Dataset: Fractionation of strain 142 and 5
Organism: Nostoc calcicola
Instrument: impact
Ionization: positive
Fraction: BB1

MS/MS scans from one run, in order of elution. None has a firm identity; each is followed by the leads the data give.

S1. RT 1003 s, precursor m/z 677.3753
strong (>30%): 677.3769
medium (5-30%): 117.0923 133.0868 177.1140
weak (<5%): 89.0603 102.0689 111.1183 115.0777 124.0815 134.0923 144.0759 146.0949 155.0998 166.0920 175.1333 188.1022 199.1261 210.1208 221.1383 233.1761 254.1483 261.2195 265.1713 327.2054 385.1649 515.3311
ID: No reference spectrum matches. No confident formula. Fragments with one fitting formula: 115.0777 C6H11O2+, 111.1183 C8H15+, 89.0603 C4H9O2+.

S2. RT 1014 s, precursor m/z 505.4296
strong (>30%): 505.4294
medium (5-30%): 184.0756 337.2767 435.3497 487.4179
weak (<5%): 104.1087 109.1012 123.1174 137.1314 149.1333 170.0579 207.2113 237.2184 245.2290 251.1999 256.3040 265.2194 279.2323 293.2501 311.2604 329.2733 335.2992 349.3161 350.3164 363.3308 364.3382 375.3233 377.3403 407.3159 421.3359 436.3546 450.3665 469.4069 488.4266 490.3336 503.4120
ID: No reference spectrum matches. No confident formula. Losses from the precursor: H2O to 487.4179, 2 H2O to 469.4069. Fragments with one fitting formula: 104.1087 C5H14NO+. Commonly read as 104.1087 (choline), though other structures fit.

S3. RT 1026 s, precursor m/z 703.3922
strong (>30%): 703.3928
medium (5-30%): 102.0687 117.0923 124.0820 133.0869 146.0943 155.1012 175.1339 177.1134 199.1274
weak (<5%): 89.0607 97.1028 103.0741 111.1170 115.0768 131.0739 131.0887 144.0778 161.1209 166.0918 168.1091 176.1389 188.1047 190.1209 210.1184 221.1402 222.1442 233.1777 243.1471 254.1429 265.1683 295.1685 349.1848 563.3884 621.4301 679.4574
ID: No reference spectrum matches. No confident formula. Fragments with one fitting formula: 111.1170 C8H15+, 97.1028 C7H13+.

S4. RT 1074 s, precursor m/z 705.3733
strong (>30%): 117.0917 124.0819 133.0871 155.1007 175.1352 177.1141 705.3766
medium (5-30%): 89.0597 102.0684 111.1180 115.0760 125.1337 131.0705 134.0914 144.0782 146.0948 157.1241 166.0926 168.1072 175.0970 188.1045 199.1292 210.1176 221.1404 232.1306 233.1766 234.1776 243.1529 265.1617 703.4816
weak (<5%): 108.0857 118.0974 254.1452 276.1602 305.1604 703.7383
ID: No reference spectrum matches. No confident formula. Fragments with one fitting formula: 125.1337 C9H17+, 111.1180 C8H15+, 89.0597 C4H9O2+.

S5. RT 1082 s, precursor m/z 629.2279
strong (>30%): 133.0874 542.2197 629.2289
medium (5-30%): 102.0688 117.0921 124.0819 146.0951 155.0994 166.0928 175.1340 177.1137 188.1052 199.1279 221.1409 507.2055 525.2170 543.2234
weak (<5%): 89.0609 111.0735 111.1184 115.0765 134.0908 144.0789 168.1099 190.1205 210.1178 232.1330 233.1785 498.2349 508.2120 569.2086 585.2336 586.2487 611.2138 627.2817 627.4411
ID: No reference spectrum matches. No confident formula. Fragments with one fitting formula: 111.1184 C8H15+, 89.0609 C4H9O2+.

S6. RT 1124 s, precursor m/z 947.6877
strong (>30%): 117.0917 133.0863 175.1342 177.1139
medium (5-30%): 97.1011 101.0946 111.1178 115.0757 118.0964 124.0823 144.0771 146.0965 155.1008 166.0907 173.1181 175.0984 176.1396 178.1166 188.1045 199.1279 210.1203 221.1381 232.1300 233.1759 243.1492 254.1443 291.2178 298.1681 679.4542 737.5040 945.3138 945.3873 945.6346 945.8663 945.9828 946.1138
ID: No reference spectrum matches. No confident formula. Fragments with one fitting formula: 111.1178 C8H15+, 97.1011 C7H13+.

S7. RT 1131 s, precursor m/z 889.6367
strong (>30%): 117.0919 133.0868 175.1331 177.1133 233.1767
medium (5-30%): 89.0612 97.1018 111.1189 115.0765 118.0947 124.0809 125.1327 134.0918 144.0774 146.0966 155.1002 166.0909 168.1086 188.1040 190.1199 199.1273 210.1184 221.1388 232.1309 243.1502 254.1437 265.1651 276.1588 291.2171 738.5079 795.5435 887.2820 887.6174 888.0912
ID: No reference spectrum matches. No confident formula. Fragments with one fitting formula: 125.1327 C9H17+, 111.1189 C8H15+, 97.1018 C7H13+, 89.0612 C4H9O2+.

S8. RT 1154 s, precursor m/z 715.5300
strong (>30%): 117.0917 [C6H13O2+] 124.0820 133.0869 155.1001 175.1335 177.1138
medium (5-30%): 89.0612 [C4H9O2+] 97.1015 [C7H13+] 102.0680 111.1181 [C8H15+] 115.0754 [C6H11O2+] 118.0950 134.0900 144.0781 146.0949 166.0909 168.1079 176.1379 188.1044 199.1272 210.1178 221.1401 232.1301 233.1764 243.1532 254.1433 265.1642 [C12H25O6+] 291.2189 [C15H31O5+] 713.6736 713.8719 713.9830
weak (<5%): 157.1234 [C9H17O2+] 175.0977 [C8H15O4+] 184.1196 621.4284 679.4642
ID: Ion formula probably C36H75O13+. Estimated probability 0.58.

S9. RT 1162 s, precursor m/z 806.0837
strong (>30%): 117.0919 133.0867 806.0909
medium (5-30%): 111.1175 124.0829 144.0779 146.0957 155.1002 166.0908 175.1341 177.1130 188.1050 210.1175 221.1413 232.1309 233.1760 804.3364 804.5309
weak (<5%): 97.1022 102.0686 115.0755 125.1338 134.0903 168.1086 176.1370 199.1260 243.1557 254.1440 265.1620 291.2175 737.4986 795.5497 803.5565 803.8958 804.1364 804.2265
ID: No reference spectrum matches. No confident formula. Fragments with one fitting formula: 125.1338 C9H17+, 111.1175 C8H15+, 97.1022 C7H13+.

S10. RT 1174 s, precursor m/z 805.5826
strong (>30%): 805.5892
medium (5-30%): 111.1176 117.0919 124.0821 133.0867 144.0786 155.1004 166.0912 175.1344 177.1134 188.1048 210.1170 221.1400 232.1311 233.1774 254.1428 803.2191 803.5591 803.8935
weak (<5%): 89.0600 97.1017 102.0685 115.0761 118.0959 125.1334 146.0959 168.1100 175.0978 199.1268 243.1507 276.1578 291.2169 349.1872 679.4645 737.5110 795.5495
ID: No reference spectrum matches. No confident formula. Fragments with one fitting formula: 125.1334 C9H17+, 111.1176 C8H15+, 97.1017 C7H13+, 89.0600 C4H9O2+.

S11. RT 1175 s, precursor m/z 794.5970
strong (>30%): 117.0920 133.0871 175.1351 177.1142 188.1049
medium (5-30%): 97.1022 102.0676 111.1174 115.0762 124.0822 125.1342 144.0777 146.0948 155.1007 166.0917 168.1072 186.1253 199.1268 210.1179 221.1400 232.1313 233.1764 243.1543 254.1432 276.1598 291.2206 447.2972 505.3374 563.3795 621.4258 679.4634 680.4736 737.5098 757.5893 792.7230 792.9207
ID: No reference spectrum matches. No confident formula. Fragments with one fitting formula: 125.1342 C9H17+, 111.1174 C8H15+, 97.1022 C7H13+.

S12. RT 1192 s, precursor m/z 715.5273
strong (>30%): 117.0919 [C6H13O2+] 124.0821 133.0872 155.1000 175.1344 177.1135
medium (5-30%): 89.0602 [C4H9O2+] 97.1029 [C7H13+] 102.0685 111.1185 [C8H15+] 115.0758 [C6H11O2+] 118.0961 125.1334 [C9H17+] 134.0892 144.0775 146.0953 166.0917 168.1091 175.0969 [C8H15O4+] 176.1382 188.1053 190.1214 199.1266 210.1181 221.1402 232.1317 233.1768 243.1519 254.1455 265.1659 [C12H25O6+] 291.2170 [C15H31O5+] 393.2116 679.4617 713.6714 713.8737 713.9816
ID: Ion formula probably C36H75O13+. Estimated probability 0.58.

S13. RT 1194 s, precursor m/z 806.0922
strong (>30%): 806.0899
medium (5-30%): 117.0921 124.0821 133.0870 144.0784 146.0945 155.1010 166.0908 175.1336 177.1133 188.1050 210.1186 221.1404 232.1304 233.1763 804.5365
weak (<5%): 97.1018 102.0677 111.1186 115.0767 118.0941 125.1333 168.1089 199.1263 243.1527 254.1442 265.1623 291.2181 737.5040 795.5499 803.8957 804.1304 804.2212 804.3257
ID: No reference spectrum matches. No confident formula. Fragments with one fitting formula: 125.1333 C9H17+, 111.1186 C8H15+, 97.1018 C7H13+.

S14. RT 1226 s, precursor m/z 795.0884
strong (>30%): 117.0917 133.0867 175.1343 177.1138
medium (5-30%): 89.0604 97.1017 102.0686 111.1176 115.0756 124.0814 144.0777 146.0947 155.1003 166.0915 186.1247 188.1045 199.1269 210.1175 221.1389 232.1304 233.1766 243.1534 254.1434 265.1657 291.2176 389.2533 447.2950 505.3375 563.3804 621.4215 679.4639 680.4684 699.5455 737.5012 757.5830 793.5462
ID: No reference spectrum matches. No confident formula. Fragments with one fitting formula: 111.1176 C8H15+, 97.1017 C7H13+, 89.0604 C4H9O2+.

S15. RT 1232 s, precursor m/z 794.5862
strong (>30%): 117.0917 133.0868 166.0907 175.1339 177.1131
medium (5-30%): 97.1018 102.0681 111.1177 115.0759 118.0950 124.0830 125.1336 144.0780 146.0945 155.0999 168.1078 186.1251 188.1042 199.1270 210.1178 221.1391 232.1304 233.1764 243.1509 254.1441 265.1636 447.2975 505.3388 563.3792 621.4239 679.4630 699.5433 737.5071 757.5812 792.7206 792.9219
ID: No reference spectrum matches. No confident formula. Fragments with one fitting formula: 125.1336 C9H17+, 111.1177 C8H15+, 97.1018 C7H13+.

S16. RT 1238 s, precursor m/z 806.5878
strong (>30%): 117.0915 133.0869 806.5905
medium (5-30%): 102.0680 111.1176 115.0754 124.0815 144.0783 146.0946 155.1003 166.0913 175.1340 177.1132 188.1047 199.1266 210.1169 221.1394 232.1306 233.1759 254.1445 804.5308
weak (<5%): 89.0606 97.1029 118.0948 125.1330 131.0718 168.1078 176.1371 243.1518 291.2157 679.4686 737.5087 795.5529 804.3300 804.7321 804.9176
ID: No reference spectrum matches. No confident formula. Fragments with one fitting formula: 125.1330 C9H17+, 111.1176 C8H15+, 97.1029 C7H13+, 89.0606 C4H9O2+.
